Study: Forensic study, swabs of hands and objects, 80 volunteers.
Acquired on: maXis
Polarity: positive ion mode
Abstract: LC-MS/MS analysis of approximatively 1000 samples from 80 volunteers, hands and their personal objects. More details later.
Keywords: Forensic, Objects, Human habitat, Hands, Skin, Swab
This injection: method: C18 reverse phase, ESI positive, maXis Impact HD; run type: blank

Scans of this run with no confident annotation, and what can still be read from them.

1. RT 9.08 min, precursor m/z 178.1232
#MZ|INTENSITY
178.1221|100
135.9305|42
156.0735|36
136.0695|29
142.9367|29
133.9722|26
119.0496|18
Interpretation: Best ion formula, uncertain: C11H16NO+. A better scan would help confirm this.

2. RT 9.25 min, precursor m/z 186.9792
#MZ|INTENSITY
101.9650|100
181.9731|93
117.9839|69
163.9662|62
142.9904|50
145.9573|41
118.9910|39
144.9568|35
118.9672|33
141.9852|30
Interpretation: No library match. Formula: undetermined. Precursor loses CO2 to 142.9904.

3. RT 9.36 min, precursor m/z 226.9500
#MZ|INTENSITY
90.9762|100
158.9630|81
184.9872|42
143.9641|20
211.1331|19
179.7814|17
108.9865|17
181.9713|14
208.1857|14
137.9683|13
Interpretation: Reads as inorganic or metal-containing ion. A better scan would help confirm this.
